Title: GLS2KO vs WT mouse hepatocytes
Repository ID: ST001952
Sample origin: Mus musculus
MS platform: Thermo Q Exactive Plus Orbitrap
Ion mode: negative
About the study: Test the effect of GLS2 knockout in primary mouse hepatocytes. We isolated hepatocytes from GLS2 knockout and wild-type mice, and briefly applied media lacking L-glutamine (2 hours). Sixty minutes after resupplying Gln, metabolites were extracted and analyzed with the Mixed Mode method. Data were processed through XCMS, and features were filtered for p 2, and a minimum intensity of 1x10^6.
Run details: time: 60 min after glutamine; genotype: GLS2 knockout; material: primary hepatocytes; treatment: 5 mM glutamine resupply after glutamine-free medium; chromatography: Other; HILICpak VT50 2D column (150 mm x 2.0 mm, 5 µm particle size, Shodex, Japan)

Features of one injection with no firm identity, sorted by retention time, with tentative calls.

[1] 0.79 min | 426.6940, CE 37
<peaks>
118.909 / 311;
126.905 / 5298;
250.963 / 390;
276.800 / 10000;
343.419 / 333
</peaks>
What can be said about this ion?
Reads as inorganic or metal-containing ion. (p = 0.65)

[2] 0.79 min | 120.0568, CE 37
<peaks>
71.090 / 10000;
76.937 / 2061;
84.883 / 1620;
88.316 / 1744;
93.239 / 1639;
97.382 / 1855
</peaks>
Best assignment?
Composition C6H6N3-; not identified further. This scan alone may not settle the call. Some main peaks are unassigned, so the spectrum may be mixed.

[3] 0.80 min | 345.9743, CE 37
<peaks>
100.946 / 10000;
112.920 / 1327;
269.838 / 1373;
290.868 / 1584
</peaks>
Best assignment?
Reads as inorganic or metal-containing ion. (p = 0.80)

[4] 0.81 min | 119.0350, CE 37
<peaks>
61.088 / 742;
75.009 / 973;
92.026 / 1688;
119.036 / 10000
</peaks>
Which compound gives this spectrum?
Composition C4H7O4-; not identified further. The spectrum may be mixed.

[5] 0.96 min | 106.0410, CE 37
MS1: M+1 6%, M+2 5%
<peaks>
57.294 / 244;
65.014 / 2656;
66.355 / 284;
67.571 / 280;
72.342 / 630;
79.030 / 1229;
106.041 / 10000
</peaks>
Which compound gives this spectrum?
C5H4N3-; most likely C5H5N3 as [M-H]-. No structure assigned. (p = 0.99).
Assigned peaks: m/z 65.014 C3HN2- (C2H3N lost); m/z 79.030 C4H3N2- (HCN lost); m/z 106.041 precursor

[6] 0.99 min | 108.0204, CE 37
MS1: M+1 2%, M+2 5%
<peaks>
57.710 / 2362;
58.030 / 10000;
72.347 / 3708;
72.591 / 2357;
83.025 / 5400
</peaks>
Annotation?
Composition C4H2N3O-; not identified further. This scan alone may not settle the call. Some main peaks are unassigned, so the spectrum may be mixed.

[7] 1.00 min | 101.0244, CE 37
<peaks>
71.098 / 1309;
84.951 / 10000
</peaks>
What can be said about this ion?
Tentative composition C4H5O3-. The spectrum may be mixed.

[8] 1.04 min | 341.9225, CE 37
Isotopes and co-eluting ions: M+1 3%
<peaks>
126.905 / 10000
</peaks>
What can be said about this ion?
Reads as inorganic or metal-containing ion. (p = 0.65)
